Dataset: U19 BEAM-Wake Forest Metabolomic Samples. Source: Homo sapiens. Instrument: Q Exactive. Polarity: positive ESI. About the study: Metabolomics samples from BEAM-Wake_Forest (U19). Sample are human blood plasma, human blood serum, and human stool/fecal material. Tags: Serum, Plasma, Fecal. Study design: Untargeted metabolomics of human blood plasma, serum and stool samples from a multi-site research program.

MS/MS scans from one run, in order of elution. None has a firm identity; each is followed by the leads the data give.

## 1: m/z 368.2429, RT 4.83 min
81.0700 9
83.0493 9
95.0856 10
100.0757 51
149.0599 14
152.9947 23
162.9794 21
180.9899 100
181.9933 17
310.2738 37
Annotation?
Ion formula probably C20H34NO5+. Some main peaks are unassigned, so the spectrum may be mixed.

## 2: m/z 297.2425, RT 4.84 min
57.0704 55 C4H9+
67.0546 63 C5H7+
69.0702 41 C5H9+
81.0700 92 C6H9+
93.0699 43 C7H9+
95.0856 83 C7H11+
107.0857 38 C8H11+
109.1013 61 C8H13+
135.1171 40 C10H15+
279.2319 100 C18H31O2+ (loss of H2O)
Annotation?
Tentatively the lipid FA 18:1;O2 (C18H34O4, [M+H-H2O]+).

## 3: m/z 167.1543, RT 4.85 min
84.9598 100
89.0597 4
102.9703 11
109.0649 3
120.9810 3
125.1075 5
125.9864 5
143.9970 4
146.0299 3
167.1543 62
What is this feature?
Ion formula probably C10H19N2+. The call may need more than this one scan. Some main peaks are unassigned, so the spectrum may be mixed.

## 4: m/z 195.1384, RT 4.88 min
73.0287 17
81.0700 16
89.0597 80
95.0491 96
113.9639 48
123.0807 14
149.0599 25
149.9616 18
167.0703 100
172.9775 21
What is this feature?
C12H19O2+; most likely C12H18O2 as [M+H]+. No structure assigned. Some main peaks are unassigned, so the spectrum may be mixed.

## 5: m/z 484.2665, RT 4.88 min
57.0704 12 C4H9+
69.0702 11 C5H9+
71.0858 10 C5H11+
81.0700 13 C6H9+
88.0394 54 C3H6NO2+
95.0855 17 C7H11+
106.0500 31 C3H8NO3+
155.0105 34 C3H8O5P+
299.2580 100 C18H35O3+
300.2613 20
What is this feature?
Tentatively the lipid LPS 15:0 (C21H42NO9P, [M+H]+).

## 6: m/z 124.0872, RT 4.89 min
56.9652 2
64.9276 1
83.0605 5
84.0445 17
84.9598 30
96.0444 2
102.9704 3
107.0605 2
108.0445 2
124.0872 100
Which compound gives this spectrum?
Ion formula probably C6H10N3+. The call may need more than this one scan.

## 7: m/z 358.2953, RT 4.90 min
81.0700 36 C6H9+
95.0855 35 C7H11+
105.0336 47 C7H5O+
109.1013 39 C8H13+
121.0286 42 C7H5O2+
149.0962 30 C10H13O+
155.1068 35 C9H15O2+
163.0754 100 C10H11O2+
179.0704 78
305.2108 39
Identity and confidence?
Ion formula probably C20H40NO4+.

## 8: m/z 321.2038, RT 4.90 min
69.0702 6 C5H9+
71.0858 6 C5H11+
95.0855 9 C7H11+
107.0855 6 C8H11+
109.1012 6 C8H13+
137.0601 14 C8H9O2+
149.0964 9 C10H13O+
259.1692 19
305.2111 7
321.2037 100 precursor
Which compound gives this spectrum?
C17H30NaO4+; most likely C17H30O4 as [M+Na]+. No structure assigned. Another ion of the same compound would help confirm this.

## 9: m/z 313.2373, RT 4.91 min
57.0703 55 C4H9+
69.0702 43 C5H9+
81.0700 64 C6H9+
83.0856 68 C6H11+
95.0855 47 C7H11+
107.0856 41 C8H11+
109.1013 44 C8H13+
149.0599 74 C9H9O2+
277.2162 73 C18H29O2+ (loss of 2 H2O)
295.2270 100 C18H31O3+ (loss of H2O)
Which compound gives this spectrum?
Probably FA 18:2;O2, C18H32O4, as [M+H]+.

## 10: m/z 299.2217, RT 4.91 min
69.0702 16 C5H9+
81.0700 21 C6H9+
89.0598 23
95.0855 22 C7H11+
109.1014 18 C8H13+
121.1014 35 C9H13+
252.2684 17
263.2004 19 C17H27O2+ (loss of 2 H2O)
281.2111 35 C17H29O3+ (loss of H2O)
282.2791 100
Best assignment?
C17H31O4+; most likely C17H30O4 as [M+H]+. No structure assigned.

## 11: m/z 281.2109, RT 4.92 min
57.0703 58 C4H9+
69.0701 97 C5H9+
71.0858 65 C5H11+
81.0700 99 C6H9+
83.0856 85 C6H11+
95.0855 94 C7H11+
97.1012 87 C7H13+
151.1117 62 C10H15O+
263.2003 76 C17H27O2+ (loss of H2O)
281.2106 100 precursor
Identity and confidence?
Ion formula C17H29O3+; adduct and structure open. A better scan would help confirm this.

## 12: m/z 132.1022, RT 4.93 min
62.9294 12
86.0965 100 C5H12N+ (loss of CH2O2)
87.0998 5
88.0043 30
89.0020 18
97.0096 10
105.0700 5
115.9643 7
121.9664 11
132.1023 6 precursor
Which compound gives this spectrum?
Tentatively Leucine, CC(C)CC(N)C(=O)O or a related isomer (C6H13NO2, [M+H]+).
Ranked candidates for C6H13NO2 [M+H]+: Leucine, CC(C)CC(N)C(=O)O 0.66; Isoleucine, CCC(C)C(N)C(=O)O 0.06; none of these 0.28

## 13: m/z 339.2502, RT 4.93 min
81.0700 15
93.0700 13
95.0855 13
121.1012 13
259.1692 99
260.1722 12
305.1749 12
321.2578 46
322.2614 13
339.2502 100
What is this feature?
Ion formula probably C18H36NaO4+.

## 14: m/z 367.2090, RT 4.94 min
95.0855 7 C7H11+
105.0336 10 C7H5O+
109.1014 7 C8H13+
139.1121 7 C9H15O+
149.0599 9 C9H9O2+
152.9950 6
180.9898 45
211.0945 25 C9H16NaO4+
223.0942 8 C10H16NaO4+
367.2093 100 precursor
Best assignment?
Ion formula probably C18H32NaO6+.

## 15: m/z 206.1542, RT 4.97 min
71.0858 35 C5H11+
82.0653 37 C5H8N+
84.9598 65
107.0857 30 C8H11+ (loss of C5H9NO)
108.0809 25 C7H10N+ (loss of C6H10O)
125.9865 30
134.0967 30 C9H12N+ (loss of C4H8O)
143.9970 24
164.1436 50 C11H18N+ (loss of C2H2O)
206.1543 100 precursor
Best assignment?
Ion formula probably C13H20NO+.

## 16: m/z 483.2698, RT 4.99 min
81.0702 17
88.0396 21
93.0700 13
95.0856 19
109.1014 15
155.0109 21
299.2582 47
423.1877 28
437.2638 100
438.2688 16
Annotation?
Neutral losses: CH2O2 to 437.2638. Fragments with one fitting formula: 109.1014 C8H13+, 95.0856 C7H11+, 93.0700 C7H9+, 88.0396 C3H6NO2+, 81.0702 C6H9+.

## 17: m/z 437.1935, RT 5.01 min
69.0703 3 C5H9+
133.1015 3 C10H13+
141.0185 6 C6H5O4+
159.0290 6 C6H7O5+
169.0133 5 C7H5O5+
187.0238 6 C7H7O6+
303.1201 14 C15H20NaO5+
349.2897 3
367.2990 7
437.1934 100 precursor
Which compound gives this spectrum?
Ion formula probably C24H30NaO6+.

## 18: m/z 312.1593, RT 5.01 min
69.0702 13 C5H9+
86.0965 8 C5H12N+ (*N1CCCCC1)
112.0758 51 C6H10NO+ (*C(=O)N1CCCCC1)
141.0702 18 C11H9+
169.0648 49 C12H9O+
197.0602 19 C13H9O2+
199.0757 20 C13H11O2+ (*C=CC=CC=Cc1ccc2c(c1)OCO2)
227.0702 100 C14H11O3+ (*C(=O)C=CC=CC=Cc1ccc2c(c1)OCO2)
228.0736 16
312.1593 21 precursor
Identity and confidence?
[M+H]+ of C19H21NO3, probably Piperettine, O=C(C=CC=CC=Cc1ccc2c(c1)OCO2)N1CCCCC1. Class: Benzodioxoles.
Ranked candidates for C19H21NO3 [M+H]+: Piperettine, O=C(C=CC=CC=Cc1ccc2c(c1)OCO2)N1CCCCC1 0.72; none of these 0.28

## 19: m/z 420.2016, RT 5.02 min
105.0336 8 C7H5O+ benzoyl
123.0079 9
141.0186 19 C6H5O4+
149.0598 100 C9H9O2+ (*CCOC(=O)c1ccccc1)
150.0632 10
159.0288 12 C6H7O5+
169.0132 16 C7H5O5+
187.0240 22 C7H7O6+
188.0275 4
215.0189 8 C8H7O7+
Annotation?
[M+NH4]+ of C22H26O7, probably 2-[2-[2-(2-benzoyloxyethoxy)ethoxy]ethoxy]ethyl benzoate, O=C(OCCOCCOCCOCCOC(=O)c1ccccc1)c1ccccc1.
Ranked candidates for C22H26O7 [M+NH4]+: 2-[2-[2-(2-benzoyloxyethoxy)ethoxy]ethoxy]ethyl benzoate, O=C(OCCOCCOCCOCCOC(=O)c1ccccc1)c1ccccc1 0.74; none of these 0.26

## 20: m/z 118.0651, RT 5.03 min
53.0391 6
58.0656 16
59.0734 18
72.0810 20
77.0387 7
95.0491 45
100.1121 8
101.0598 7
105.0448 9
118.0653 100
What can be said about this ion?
Ion formula C8H8N+; adduct and structure open.

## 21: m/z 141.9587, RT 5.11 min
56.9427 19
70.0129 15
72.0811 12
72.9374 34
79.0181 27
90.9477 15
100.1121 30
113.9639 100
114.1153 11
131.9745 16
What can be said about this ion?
Probably not a sample metabolite as such: iron adduct ion, FeC3H4NO2+.

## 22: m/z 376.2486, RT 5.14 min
95.0858 17 C7H11+
149.0598 47 C9H9O2+
215.1071 19 C14H15O2+
267.1749 20 C19H23O+
285.1848 90 C19H25O2+ (loss of C3H9NO2)
286.1888 29
303.1959 22 C19H27O3+ (loss of C3H7NO)
331.1902 100 C20H27O4+ (loss of C2H7N)
332.1949 19
337.1047 65
Annotation?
Ion formula probably C22H34NO4+.

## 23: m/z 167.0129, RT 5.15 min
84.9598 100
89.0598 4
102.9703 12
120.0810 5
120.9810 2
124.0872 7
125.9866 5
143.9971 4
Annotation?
Reads as inorganic or metal-containing ion.

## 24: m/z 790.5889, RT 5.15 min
57.0340 8 C3H5O+
59.0496 100 C3H7O+
60.0529 4
99.0805 4
115.0757 7 C6H11O2+
117.0912 31 C6H13O2+
118.0947 3
175.1331 12 C9H19O3+
233.1746 3
268.0438 2
What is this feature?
[M+NH4]+ of C39H80O14, probably CC(O)COC(C)COC(C)COC(C)COC(C)COC(C)COC(C)COC(C)COC(C)COC(C)COC(C)COC(C)COC(C)CO.
Ranked candidates for C39H80O14 [M+NH4]+: CC(O)COC(C)COC(C)COC(C)COC(C)COC(C)COC(C)COC(C)COC(C)COC(C)COC(C)COC(C)COC(C)CO 0.77; none of these 0.23

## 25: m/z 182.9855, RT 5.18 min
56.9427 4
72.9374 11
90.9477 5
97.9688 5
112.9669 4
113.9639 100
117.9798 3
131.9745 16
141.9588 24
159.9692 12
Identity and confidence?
Reads as inorganic or metal-containing ion.

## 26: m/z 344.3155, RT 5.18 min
81.0700 32 C6H9+
89.0597 100
90.9767 34
95.0855 37 C7H11+
109.1014 26 C8H13+
133.0863 64
193.1229 54
284.2949 27 C18H38NO+ (loss of C2H4O2)
308.2948 43 C20H38NO+ (loss of 2 H2O)
326.3056 68 C20H40NO2+ (loss of H2O)
Which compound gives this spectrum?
Ion formula probably C20H42NO3+.

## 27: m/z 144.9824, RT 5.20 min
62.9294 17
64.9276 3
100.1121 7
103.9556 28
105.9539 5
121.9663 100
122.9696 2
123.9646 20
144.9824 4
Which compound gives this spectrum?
Reads as inorganic or metal-containing ion.

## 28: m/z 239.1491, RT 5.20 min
59.0496 46 C3H7O+
89.0597 83 C4H9O2+
95.0856 13 C7H11+
100.1121 24
105.0336 100 C7H5O+
123.0811 13 C8H11O+
133.0862 36 C6H13O3+
163.0754 81
164.0791 14
195.1235 16 C8H19O5+ (loss of C2H4O)
Which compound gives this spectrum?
Tentatively pentaethylene glycol, OCCOCCOCCOCCOCCO or a related isomer (C10H22O6, [M+H]+).
Ranked candidates for C10H22O6 [M+H]+: pentaethylene glycol, OCCOCCOCCOCCOCCO 0.41; none of these 0.59

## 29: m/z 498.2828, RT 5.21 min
57.0703 35 C4H9+
71.0858 27 C5H11+
88.0394 83 C3H6NO2+
89.0597 41 C4H9O2+
95.0855 27 C7H11+
106.0499 43 C3H8NO3+
155.0105 45 C3H8O5P+
167.9799 71
313.2736 100 C19H37O3+
437.2037 62
What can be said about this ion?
Probably LPS 16:0, C22H44NO9P, as [M+H]+.

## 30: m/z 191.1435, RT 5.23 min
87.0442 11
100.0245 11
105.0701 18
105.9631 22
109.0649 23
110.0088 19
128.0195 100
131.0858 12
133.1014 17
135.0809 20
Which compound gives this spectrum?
Ion formula probably C13H19O+. Some main peaks are unassigned, so the spectrum may be mixed.

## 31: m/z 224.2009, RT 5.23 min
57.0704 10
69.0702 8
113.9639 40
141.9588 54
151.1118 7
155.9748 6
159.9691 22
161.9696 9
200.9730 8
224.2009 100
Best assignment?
Ion formula C14H26NO+; adduct and structure open. Some main peaks are unassigned, so the spectrum may be mixed.

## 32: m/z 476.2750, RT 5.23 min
57.0704 16 C4H9+
89.0598 32 C4H9O2+
120.9663 41
133.0863 18 C6H13O3+
195.0036 24 C3H9NaO6P+
313.2741 48 C19H37O3+
415.2223 26 C19H37NaO6P+ (loss of C2H7NO)
433.2326 100 C19H39NaO7P+ (loss of C2H5N)
434.2357 25
476.2744 24 precursor
What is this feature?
Tentatively the lipid LPE 16:0 (C21H44NO7P, [M+Na]+).

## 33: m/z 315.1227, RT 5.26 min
76.0395 8
81.0700 3
105.0336 15 C7H5O+ benzoyl
121.1013 2
149.0599 100 C9H9O2+ (*CCOC(=O)c1ccccc1)
150.0632 10
Identity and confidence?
[M+H]+ of C18H18O5, probably Diethylene glycol dibenzoate, O=C(OCCOCCOC(=O)c1ccccc1)c1ccccc1.
Ranked candidates for C18H18O5 [M+H]+: Diethylene glycol dibenzoate, O=C(OCCOCCOC(=O)c1ccccc1)c1ccccc1 0.83; none of these 0.17

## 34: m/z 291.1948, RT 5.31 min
71.0858 16 C5H11+
81.0701 10 C6H9+
93.0699 8 C7H9+
95.0855 9 C7H11+
109.1015 8 C8H13+
141.0915 19 C8H13O2+
193.1228 100 C12H17O2+ (loss of C6H10O)
194.1262 17
275.2008 10
291.1940 22 precursor
Annotation?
Ion formula probably C18H27O3+. A better scan would help confirm this.
